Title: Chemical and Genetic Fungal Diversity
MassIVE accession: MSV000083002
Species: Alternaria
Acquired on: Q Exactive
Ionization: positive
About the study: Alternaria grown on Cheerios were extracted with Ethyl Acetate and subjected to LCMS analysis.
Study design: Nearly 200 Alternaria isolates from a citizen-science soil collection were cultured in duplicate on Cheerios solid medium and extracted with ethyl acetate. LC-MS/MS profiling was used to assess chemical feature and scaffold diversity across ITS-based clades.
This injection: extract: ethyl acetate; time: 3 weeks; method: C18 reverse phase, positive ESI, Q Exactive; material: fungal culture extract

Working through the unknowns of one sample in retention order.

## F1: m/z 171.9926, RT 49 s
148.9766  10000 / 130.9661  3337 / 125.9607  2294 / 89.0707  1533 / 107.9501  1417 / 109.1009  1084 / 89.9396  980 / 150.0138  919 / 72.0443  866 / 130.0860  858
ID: Reads as inorganic or metal-containing ion. Confidence 0.80.

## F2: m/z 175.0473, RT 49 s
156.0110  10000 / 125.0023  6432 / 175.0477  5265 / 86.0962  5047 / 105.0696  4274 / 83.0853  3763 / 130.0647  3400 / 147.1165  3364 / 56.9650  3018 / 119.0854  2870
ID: No confident formula. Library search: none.

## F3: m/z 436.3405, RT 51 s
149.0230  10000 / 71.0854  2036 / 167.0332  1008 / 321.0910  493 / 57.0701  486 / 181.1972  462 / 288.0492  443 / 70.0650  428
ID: Ion C26H46NO4+, likely [M+NH4]+ of C26H42O4; structure open. Confidence 0.92.
Ranked candidates for C26H42O4 [M+NH4]+: Dinonyl phthalate, CCCCCCCCCOC(=O)c1ccccc1C(=O)OCCCCCCCCC: 11%; Octyl decyl phthalate, CCCCCCCCCCOC(=O)c1ccccc1C(=O)OCCCCCCCC: 5%; 1-O-heptyl 2-O-undecyl benzene-1,2-dicarboxylate, CCCCCCCCCCCOC(=O)c1ccccc1C(=O)OCCCCCCC: 4%; bis(2-ethylheptyl) benzene-1,2-dicarboxylate, CCCCCC(CC)COC(=O)c1ccccc1C(=O)OCC(CC)CCCCC: 3%; other: 77%
Assigned peaks: 167.0332: C8H7O4+; 149.0230: C8H5O3+; 71.0854: C5H11+; 57.0701: C4H9+

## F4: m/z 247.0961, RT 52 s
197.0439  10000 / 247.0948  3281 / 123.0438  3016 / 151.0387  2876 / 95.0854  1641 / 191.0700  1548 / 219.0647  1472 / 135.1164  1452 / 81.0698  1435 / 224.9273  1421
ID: Mass differences fit C2H4 to 219.0647. By mass alone: 123.0438 C7H7O2+, 95.0854 C7H11+, 81.0698 C6H9+. No confident formula. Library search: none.

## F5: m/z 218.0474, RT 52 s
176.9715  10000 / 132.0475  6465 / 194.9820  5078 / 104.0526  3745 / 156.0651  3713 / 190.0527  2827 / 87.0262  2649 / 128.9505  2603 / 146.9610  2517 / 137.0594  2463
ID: Ion formula probably C8H12NO4S+. Confidence 0.78.
Assigned peaks: 190.0527: C7H12NO3S+; 156.0651: C7H10NO3+; 146.9610: C3HNO4S+•; 137.0594: C8H9O2+; 132.0475: C5H10NOS+; 104.0526: C4H10NS+; 87.0262: C4H7S+

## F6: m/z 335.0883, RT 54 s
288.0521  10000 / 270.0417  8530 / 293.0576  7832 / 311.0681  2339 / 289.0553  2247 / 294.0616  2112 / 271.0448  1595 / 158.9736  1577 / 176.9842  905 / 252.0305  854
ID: Likely calcium adduct ion: CaC11H21NO8+. Confidence 0.54.

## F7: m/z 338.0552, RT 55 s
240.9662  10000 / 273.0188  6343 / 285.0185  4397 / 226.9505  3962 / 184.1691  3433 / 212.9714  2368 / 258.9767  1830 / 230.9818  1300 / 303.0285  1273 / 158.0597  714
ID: Reads as inorganic or metal-containing ion. This scan alone may not settle the call. Confidence 0.78.

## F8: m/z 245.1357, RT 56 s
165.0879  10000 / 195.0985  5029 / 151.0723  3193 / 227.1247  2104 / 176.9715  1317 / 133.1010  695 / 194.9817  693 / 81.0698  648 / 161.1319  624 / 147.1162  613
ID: Ion formula probably C8H17N6O3+. This scan alone may not settle the call. Confidence 0.64.
Ranked candidates for C8H16N6O3 [M+H]+: COCNc1nc(NCO)nc(NCOC)n1: 21%; COCN(COC)c1nc(N)nc(NCO)n1: 10%; other: 69%
Assigned peaks: 227.1247: C8H15N6O2+; 195.0985: C7H11N6O+; 165.0879: C6H9N6+
